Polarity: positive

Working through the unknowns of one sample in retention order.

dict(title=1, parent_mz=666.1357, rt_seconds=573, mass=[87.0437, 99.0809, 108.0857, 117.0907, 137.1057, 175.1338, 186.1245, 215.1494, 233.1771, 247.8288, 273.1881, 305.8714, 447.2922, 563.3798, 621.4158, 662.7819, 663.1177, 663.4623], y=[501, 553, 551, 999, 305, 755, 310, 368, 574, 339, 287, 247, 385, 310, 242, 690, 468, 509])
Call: Small ions: 117.0907 C6H13O2+, 99.0809 C6H11O+, 87.0437 C4H7O2+. Formula: undetermined. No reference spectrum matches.

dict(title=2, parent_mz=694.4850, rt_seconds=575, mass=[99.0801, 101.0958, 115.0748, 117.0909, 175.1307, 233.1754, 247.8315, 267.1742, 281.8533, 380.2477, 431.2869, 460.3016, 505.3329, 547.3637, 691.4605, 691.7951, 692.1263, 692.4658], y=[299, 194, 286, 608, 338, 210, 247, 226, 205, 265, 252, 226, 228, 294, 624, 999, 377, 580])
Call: Small ions: 117.0909 C6H13O2+, 101.0958 C6H13O+, 99.0801 C6H11O+. Formula: undetermined. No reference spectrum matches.

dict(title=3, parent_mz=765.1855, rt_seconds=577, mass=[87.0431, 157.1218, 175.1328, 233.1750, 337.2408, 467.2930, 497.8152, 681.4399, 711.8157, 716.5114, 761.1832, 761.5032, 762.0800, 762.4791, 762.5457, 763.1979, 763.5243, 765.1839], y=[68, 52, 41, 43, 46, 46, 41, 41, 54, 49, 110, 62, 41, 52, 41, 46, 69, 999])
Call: Best ion formula, uncertain: C32H38NaO20+. A better scan would help confirm this.

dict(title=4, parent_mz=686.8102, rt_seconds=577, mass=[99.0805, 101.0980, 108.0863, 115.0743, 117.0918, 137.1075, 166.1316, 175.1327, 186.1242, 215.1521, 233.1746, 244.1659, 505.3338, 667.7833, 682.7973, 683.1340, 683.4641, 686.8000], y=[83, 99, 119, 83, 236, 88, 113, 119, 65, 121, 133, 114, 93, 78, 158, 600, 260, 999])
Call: Small ions: 137.1075 C8H13N2+, 99.0805 C6H11O+. Formula: undetermined. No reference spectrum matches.

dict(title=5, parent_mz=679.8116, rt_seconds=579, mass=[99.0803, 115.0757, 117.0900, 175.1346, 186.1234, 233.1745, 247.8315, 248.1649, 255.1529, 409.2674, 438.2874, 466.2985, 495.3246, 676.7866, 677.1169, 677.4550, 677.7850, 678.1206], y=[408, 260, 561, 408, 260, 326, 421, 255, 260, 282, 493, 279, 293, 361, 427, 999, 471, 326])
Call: Small ions: 115.0757 C6H11O2+, 99.0803 C6H11O+. Formula: undetermined. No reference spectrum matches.

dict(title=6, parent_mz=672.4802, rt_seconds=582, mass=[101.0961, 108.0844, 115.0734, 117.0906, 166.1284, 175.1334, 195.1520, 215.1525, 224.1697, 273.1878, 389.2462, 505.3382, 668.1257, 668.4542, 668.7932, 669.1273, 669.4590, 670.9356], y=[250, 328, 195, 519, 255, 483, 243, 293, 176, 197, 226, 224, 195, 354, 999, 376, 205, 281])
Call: Small ions: 117.0906 C6H13O2+, 101.0961 C6H13O+. Formula: undetermined. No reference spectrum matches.

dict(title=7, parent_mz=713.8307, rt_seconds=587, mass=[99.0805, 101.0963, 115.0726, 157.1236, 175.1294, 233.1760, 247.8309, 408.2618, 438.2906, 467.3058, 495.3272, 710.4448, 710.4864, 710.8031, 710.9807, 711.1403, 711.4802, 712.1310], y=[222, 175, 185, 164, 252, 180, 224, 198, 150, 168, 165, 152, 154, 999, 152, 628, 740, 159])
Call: Small ions: 101.0963 C6H13O+, 99.0805 C6H11O+. Formula: undetermined. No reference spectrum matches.

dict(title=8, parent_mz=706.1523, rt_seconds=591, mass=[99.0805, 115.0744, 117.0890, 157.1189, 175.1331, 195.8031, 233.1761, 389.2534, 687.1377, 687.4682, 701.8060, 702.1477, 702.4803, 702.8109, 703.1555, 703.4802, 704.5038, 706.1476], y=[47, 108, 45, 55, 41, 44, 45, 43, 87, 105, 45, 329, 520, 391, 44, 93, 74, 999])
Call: Small ions: 99.0805 C6H11O+. Formula: undetermined. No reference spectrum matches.

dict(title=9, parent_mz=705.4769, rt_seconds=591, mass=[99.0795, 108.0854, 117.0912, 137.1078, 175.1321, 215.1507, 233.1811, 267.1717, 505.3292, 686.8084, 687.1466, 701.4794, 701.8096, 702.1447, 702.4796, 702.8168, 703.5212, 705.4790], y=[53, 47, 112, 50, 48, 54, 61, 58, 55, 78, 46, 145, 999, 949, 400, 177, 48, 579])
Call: Small ions: 137.1078 C8H13N2+, 117.0912 C6H13O2+. Formula: undetermined. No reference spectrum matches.

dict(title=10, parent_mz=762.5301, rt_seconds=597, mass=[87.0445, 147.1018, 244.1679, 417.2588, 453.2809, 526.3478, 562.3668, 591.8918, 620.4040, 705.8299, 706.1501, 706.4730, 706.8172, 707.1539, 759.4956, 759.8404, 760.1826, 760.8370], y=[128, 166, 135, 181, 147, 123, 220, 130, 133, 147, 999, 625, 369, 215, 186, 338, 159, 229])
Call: Best ion formula, uncertain: C40H77NO10P+. A better scan would help confirm this.

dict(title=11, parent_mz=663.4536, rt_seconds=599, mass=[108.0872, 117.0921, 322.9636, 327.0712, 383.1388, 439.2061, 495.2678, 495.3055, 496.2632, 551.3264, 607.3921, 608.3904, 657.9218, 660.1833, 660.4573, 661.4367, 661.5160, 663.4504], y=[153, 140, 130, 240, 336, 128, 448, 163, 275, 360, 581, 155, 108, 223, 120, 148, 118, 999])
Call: Neutral losses: C4H8 to 607.3921. [M+H]+ of C42H63O4P; a weak lead is Tris(2,4-di-tert-butylphenyl)phosphate, CC(C)(C)c1ccc(OP(=O)(Oc2ccc(C(C)(C)C)cc2C(C)(C)C)Oc2ccc(C(C)(C)C)cc2C(C)(C)C)c(C(C)(C)C)c1 or something close to it.

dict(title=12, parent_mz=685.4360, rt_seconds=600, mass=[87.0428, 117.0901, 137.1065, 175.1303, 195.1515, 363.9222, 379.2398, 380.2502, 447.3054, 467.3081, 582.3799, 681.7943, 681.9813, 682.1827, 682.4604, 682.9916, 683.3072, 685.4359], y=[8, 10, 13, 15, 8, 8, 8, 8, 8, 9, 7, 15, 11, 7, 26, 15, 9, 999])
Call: Ion formula C42H63NaO4P+; adduct and structure open. This ion alone may not settle the call.

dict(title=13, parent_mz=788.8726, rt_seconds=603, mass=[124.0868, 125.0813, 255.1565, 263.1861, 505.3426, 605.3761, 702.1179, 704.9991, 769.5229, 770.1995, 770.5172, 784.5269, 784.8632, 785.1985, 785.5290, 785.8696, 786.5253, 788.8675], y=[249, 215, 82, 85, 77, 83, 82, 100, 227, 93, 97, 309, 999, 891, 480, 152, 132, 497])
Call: Small ions: 125.0813 C5H9N4+, 124.0868 C6H10N3+. Formula: undetermined. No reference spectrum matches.

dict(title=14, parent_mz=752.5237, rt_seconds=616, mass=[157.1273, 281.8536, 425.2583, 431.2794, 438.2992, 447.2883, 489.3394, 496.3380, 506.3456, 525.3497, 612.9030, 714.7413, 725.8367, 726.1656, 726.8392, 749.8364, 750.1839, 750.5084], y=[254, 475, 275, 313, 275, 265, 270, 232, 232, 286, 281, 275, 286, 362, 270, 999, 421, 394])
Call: Best ion formula, uncertain: C42H75NO8P+. A better scan would help confirm this. Some main peaks are unassigned, so the spectrum may be mixed.

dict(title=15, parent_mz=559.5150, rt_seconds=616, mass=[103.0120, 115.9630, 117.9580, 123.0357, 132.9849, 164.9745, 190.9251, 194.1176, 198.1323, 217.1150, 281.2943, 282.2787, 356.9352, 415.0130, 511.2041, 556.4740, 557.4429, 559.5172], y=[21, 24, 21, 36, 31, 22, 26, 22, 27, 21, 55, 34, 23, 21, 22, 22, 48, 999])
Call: Best ion formula, uncertain: C34H68N2NaO2+. This ion alone may not settle the call.

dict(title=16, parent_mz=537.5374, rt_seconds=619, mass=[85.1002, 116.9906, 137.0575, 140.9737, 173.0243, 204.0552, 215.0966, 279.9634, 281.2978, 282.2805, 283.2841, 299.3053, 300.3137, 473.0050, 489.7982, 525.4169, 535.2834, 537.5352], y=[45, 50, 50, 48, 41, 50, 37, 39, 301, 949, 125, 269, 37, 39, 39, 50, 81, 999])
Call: Ion formula C34H69N2O2+; adduct and structure open. A better scan would help confirm this.
